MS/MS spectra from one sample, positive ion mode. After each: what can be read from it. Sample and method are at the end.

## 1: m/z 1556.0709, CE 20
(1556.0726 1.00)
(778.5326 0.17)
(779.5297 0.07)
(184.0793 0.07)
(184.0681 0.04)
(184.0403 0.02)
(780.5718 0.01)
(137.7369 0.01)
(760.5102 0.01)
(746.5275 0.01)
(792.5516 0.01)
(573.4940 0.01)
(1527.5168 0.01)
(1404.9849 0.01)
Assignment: Composition C88H153N2O16P2+; not identified further. Another ion of the same compound would help confirm this. tR 3.6 min.

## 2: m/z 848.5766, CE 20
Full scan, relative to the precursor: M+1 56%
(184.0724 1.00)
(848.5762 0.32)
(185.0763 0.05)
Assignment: Likely formula C48H82NO9P ([M+H]+, ion C48H83NO9P+). tR 2.9 min.
Peak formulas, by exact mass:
184.0724 = C5H15NO4P+
848.5762 = C48H83NO9P+ (precursor)

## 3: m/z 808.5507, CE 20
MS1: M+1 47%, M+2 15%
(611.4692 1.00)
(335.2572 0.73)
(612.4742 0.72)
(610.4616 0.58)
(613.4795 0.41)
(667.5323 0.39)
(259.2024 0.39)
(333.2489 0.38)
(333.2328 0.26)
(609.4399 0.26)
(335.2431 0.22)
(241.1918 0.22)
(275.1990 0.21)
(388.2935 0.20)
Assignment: Ion formula probably C45H79NO9P+. This scan alone may not settle the call. tR 3.0 min.
Peak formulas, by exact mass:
335.2431 = C17H35O6+
335.2572 = C21H35O3+
611.4692 = C39H63O5+
667.5323 = C43H71O5+

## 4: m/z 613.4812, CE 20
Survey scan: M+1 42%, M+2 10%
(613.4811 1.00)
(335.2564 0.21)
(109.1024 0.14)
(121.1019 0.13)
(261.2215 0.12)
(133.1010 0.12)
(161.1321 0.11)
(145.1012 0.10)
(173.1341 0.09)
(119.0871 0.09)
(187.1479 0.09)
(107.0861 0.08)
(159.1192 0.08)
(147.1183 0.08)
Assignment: Likely formula C39H64O5 ([M+H]+, ion C39H65O5+). tR 3.8 min.
Peak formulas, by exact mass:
107.0861 = C8H11+
133.1010 = C10H13+
145.1012 = C11H13+
161.1321 = C12H17+
187.1479 = C14H19+
261.2215 = C18H29O+
335.2564 = C21H35O3+
613.4811 = C39H65O5+ (precursor)

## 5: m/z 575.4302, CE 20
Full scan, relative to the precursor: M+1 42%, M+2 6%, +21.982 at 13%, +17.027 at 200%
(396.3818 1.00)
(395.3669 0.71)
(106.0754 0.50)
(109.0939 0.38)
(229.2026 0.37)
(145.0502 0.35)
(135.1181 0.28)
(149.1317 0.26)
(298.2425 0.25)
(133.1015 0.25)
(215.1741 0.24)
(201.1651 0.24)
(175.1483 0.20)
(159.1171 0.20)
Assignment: Ion formula probably C35H59O6+. tR 3.2 min.

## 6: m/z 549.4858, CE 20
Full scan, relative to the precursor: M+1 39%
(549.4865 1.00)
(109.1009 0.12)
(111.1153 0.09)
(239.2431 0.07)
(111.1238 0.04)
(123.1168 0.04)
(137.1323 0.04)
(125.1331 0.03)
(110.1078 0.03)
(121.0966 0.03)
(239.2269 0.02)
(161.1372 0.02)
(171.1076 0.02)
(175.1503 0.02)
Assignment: Ion formula probably C35H65O4+. tR 3.9 min.

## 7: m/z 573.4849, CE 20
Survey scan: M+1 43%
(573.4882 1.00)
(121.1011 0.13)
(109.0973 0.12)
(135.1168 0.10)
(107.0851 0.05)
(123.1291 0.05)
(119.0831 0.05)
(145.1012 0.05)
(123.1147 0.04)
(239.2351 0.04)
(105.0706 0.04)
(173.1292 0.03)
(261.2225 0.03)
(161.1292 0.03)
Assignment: Ion formula probably C37H65O4+. tR 3.6 min.

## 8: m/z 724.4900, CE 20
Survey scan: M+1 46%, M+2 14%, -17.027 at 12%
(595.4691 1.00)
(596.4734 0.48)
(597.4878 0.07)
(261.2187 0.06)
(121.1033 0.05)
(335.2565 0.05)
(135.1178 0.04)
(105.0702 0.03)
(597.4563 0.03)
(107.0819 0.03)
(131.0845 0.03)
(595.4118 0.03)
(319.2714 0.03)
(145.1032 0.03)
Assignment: Composition C40H71NO8P+; not identified further. tR 3.5 min.

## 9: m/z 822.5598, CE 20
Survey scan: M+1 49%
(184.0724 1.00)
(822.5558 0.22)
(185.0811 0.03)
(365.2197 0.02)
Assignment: Probably PC 38:6;O, C46H80NO9P, as [M+H]+. tR 2.8 min.
Peak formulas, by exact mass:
184.0724 = C5H15NO4P+
822.5558 = C46H81NO9P+ (precursor)

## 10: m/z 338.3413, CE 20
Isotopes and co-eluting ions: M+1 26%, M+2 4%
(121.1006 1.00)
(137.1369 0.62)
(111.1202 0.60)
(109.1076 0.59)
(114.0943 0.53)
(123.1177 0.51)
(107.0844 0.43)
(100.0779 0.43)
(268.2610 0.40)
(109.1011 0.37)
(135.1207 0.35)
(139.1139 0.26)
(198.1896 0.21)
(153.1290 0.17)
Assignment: Ion formula probably C22H44NO+. Much of the strong signal is not assigned to this ion. tR 3.4 min.

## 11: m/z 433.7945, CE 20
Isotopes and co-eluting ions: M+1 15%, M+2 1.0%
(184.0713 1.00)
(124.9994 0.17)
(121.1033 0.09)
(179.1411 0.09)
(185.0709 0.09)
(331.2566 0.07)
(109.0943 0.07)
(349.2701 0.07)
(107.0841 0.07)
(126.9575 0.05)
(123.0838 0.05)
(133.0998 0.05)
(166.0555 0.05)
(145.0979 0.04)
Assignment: Likely multiply charged ion. Another ion of the same compound would help confirm this. tR 2.9 min.

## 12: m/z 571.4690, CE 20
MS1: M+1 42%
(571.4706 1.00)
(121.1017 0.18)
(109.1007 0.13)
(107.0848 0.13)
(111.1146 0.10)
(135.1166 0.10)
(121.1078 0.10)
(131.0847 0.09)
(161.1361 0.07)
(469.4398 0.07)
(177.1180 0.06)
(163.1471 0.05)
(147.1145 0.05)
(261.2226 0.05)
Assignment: Ion formula probably C37H63O4+. This scan alone may not settle the call. tR 3.6 min.

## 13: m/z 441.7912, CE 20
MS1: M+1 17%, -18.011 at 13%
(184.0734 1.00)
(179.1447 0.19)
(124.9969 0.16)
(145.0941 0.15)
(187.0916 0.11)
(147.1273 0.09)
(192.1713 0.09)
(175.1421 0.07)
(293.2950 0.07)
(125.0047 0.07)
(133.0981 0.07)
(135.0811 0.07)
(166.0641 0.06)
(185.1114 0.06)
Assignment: Likely multiply charged ion. Another ion of the same compound would help confirm this. tR 2.9 min.

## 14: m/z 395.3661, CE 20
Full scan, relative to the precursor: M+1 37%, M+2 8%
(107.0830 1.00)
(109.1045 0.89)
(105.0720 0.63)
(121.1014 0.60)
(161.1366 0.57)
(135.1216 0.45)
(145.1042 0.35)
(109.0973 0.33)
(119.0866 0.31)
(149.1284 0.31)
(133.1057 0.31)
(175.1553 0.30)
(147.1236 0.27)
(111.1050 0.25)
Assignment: Ion formula probably C29H47+. May be an in-source fragment. Much of the strong signal is not assigned to this ion. tR 3.2 min.

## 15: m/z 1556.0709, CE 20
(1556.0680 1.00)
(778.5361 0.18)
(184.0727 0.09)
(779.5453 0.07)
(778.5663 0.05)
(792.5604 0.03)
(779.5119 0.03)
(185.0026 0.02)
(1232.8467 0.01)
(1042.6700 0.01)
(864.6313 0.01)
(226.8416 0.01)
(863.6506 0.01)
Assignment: Ion formula probably C88H153N2O16P2+. Another ion of the same compound would help confirm this. tR 3.6 min.

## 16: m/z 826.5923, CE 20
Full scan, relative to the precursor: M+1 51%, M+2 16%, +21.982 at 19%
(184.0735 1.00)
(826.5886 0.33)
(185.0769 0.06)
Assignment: Ion formula probably C46H85NO9P+. tR 3.2 min.
Peak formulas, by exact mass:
184.0735 = C5H15NO4P+
826.5886 = C46H85NO9P+ (precursor)

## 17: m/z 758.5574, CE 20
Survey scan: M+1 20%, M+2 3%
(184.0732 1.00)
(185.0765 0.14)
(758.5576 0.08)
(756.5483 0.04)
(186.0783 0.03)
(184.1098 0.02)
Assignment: Probably PC 34:3, C42H78NO8P, as [M+H]+. The selected precursor is its M+2 isotope peak. tR 3.9 min.

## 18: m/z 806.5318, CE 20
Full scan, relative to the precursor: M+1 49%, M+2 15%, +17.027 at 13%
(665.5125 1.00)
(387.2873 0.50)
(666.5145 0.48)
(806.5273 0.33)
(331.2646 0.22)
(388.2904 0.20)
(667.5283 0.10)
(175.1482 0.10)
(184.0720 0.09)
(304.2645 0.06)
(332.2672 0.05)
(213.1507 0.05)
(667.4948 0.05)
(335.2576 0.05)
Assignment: Ion formula probably C45H77NO9P+. tR 2.9 min.
Peak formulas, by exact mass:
175.1482 = C13H19+
304.2645 = C20H34NO+
331.2646 = C22H35O2+
335.2576 = C21H35O3+
387.2873 = C25H39O3+
667.4948 = C42H67O6+
667.5283 = C43H71O5+
806.5273 = C45H77NO9P+ (precursor)

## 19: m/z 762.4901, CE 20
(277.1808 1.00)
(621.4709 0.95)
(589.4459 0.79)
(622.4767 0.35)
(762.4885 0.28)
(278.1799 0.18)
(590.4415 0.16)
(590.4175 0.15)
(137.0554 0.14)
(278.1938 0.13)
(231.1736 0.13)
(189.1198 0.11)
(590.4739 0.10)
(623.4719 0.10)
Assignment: Ion formula probably C39H73NO11P+. tR 2.8 min.
Peak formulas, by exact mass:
231.1736 = C16H23O+
277.1808 = C17H25O3+
589.4459 = C36H61O6+
590.4175 = C31H61NO7P+
590.4415 = C35H60NO6+
621.4709 = C37H65O7+
762.4885 = C39H73NO11P+ (precursor)

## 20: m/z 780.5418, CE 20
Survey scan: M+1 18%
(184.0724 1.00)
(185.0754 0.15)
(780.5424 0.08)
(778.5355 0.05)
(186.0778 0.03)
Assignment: Probably PC 36:6, C44H76NO8P, as [M+H]+. The selected precursor is its M+2 isotope peak. tR 3.6 min.

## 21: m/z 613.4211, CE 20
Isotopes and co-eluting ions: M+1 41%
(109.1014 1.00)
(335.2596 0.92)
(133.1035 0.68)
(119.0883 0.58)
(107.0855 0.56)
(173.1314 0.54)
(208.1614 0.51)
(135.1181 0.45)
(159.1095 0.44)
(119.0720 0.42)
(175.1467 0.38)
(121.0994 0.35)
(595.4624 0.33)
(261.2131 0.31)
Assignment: Ion formula probably C41H57O4+. This scan alone may not settle the call. tR 3.5 min.

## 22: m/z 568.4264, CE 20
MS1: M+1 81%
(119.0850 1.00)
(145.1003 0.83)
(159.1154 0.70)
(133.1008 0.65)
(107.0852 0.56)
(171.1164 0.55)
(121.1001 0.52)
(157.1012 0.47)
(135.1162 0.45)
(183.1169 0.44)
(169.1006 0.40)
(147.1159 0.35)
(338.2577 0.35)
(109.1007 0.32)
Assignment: Low-mass fragments fit 171.1164 C13H15+, 169.1006 C13H13+, 157.1012 C12H13+, 135.1162 C10H15+, 133.1008 C10H13+, 119.0850 C9H11+, 109.1007 C8H13+, 107.0852 C8H11+. tR 3.5 min.

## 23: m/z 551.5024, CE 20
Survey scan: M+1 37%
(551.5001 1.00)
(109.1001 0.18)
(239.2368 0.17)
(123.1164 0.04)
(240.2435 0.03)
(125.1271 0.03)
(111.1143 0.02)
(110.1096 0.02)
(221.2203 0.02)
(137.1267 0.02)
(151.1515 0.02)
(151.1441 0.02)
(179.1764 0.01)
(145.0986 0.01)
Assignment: Ion formula probably C35H67O4+. tR 4.0 min.

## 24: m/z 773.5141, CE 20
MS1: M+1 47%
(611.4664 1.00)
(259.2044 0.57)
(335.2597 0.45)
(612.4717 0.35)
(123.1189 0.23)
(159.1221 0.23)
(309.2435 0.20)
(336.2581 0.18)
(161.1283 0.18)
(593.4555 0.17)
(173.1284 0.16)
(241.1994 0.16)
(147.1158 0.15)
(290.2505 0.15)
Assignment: Mass differences fit C6H10O5 to 611.4664, C6H12O6 to 593.4555. tR 3.0 min.

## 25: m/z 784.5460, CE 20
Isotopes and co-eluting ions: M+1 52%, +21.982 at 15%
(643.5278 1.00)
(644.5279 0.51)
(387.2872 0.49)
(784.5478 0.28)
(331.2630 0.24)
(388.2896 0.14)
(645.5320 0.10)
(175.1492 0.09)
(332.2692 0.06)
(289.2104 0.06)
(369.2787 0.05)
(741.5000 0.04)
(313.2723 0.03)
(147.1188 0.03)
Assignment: Likely formula C43H78NO9P ([M+H]+, ion C43H79NO9P+). tR 3.2 min.
Peak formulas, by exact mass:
331.2630 = C22H35O2+
369.2787 = C25H37O2+
643.5278 = C41H71O5+
644.5279 = C40H70NO5+
784.5478 = C43H79NO9P+ (precursor)

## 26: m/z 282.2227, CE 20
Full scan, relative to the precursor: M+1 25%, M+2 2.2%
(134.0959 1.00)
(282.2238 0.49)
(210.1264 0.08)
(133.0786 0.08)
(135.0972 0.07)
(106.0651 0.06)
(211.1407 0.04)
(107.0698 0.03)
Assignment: Formula candidates: C17H32NS+, score 0.08. Low-mass fragments fit 134.0959 C9H12N+, 106.0651 C7H8N+. tR 2.7 min.

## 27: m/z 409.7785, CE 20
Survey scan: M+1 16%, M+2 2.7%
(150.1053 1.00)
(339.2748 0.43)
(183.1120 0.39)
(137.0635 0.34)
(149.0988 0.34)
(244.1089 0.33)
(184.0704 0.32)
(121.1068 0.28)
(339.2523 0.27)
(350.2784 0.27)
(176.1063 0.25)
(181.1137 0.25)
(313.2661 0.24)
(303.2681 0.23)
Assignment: Unknown. tR 3.3 min.

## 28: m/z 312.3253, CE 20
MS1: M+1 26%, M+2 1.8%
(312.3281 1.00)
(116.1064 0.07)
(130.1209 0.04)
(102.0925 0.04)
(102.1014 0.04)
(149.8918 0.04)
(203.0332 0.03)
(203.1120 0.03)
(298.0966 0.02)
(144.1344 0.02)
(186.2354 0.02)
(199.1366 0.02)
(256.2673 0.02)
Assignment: Ion formula probably C20H42NO+. tR 3.3 min.

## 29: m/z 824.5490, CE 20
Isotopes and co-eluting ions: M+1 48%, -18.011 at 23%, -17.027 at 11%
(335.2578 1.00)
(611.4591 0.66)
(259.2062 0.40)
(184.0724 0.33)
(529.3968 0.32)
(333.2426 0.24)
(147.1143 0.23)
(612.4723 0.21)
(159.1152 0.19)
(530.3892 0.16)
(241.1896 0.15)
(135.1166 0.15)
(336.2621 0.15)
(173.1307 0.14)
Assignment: Low-mass fragments fit 135.1166 C10H15+. tR 3.0 min.

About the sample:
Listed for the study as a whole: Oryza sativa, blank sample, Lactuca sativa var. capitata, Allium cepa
MS platform: Waters Xevo G2 Q-Tof
This injection: cultivar: Shimasanngo; organism: Momordica charantia var. pavel; tissue: leaf, stem
Title: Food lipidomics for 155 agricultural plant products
